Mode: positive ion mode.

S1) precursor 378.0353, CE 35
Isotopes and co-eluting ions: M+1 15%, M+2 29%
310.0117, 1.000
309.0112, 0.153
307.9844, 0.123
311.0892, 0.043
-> Reads as inorganic or metal-containing ion. This scan alone may not settle the call. (p = 0.78). RT = 14.7 min

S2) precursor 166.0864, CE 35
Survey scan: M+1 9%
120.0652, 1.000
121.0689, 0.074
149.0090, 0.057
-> Best ion formula, uncertain: C9H12NO2+. This scan alone may not settle the call. Some main peaks are unassigned, so the spectrum may be mixed. RT = 14.7 min

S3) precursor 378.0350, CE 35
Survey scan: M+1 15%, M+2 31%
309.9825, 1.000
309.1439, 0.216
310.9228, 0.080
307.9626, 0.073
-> Reads as inorganic or metal-containing ion. (p = 0.65). RT = 14.7 min

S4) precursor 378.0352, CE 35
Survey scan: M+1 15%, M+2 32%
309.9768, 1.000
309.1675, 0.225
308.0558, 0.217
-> Reads as inorganic or metal-containing ion. This scan alone may not settle the call. (p = 0.78). RT = 14.8 min

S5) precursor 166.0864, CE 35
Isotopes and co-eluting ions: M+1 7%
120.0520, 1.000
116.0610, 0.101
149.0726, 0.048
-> Best ion formula, uncertain: C9H12NO2+. This scan alone may not settle the call. Some main peaks are unassigned, so the spectrum may be mixed. RT = 14.8 min

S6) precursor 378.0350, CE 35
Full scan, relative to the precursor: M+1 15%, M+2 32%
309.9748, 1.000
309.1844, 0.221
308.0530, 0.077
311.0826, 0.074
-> Reads as inorganic or metal-containing ion. This scan alone may not settle the call. (p = 0.78). RT = 14.8 min

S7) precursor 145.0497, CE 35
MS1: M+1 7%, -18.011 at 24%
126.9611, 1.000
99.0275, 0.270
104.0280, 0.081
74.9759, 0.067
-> Best ion formula, uncertain: C6H9O4+. This scan alone may not settle the call. Some main peaks are unassigned, so the spectrum may be mixed. RT = 14.8 min

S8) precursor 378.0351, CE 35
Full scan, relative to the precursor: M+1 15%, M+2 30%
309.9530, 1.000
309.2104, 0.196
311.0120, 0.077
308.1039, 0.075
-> Reads as inorganic or metal-containing ion. (p = 0.80). RT = 14.8 min

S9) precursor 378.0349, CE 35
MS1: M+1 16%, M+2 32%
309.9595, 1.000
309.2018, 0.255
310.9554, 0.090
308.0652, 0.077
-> Reads as inorganic or metal-containing ion. (p = 0.80). RT = 14.9 min

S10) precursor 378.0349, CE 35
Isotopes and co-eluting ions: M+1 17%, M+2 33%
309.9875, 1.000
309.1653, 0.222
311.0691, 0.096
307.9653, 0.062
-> Reads as inorganic or metal-containing ion. (p = 0.80). RT = 14.9 min

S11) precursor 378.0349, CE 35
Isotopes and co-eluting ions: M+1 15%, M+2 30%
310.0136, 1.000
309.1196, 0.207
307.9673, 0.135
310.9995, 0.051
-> Reads as inorganic or metal-containing ion. This scan alone may not settle the call. (p = 0.78). RT = 14.9 min

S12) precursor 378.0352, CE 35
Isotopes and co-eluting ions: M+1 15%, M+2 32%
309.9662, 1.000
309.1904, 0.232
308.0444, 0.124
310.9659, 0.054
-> Reads as inorganic or metal-containing ion. This scan alone may not settle the call. (p = 0.78). RT = 15.0 min

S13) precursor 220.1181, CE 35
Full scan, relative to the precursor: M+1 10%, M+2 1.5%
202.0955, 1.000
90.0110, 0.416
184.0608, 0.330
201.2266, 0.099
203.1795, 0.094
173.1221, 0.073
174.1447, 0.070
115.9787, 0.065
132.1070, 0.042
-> Composition C9H18NO5+; not identified further. This scan alone may not settle the call. Some main peaks are unassigned, so the spectrum may be mixed. RT = 15.0 min

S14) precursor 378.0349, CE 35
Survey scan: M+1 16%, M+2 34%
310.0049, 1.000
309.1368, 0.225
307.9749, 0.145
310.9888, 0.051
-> Reads as inorganic or metal-containing ion. This scan alone may not settle the call. (p = 0.78). RT = 15.0 min

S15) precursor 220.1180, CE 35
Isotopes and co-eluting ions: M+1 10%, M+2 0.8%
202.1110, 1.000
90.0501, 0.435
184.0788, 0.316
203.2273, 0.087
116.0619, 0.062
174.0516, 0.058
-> Best ion formula, uncertain: C9H18NO5+. RT = 15.0 min

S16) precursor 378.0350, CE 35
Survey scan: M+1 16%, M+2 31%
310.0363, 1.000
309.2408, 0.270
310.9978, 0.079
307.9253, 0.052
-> Reads as inorganic or metal-containing ion. This scan alone may not settle the call. (p = 0.78). RT = 15.0 min

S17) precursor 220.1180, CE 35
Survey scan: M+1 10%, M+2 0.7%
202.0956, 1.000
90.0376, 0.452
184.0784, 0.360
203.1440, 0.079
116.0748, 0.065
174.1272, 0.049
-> Composition C9H18NO5+; not identified further. This scan alone may not settle the call. Some main peaks are unassigned, so the spectrum may be mixed. RT = 15.1 min

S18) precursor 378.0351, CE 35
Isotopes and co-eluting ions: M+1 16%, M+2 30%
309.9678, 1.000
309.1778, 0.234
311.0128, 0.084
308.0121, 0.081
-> Reads as inorganic or metal-containing ion. (p = 0.80). RT = 15.1 min

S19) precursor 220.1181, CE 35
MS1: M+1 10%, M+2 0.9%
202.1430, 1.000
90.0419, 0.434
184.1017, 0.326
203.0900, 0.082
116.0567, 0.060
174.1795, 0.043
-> Composition C9H18NO5+; not identified further. This scan alone may not settle the call. Some main peaks are unassigned, so the spectrum may be mixed. RT = 15.1 min

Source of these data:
Listed for the study as a whole: Jatropha curcas, blank sample
Acquired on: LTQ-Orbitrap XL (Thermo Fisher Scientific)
Sample: tissue: fruit; dev stage: stage 4; isolate: KDRI2022_SE15_JC0004; organism: Jatropha curcas
Title: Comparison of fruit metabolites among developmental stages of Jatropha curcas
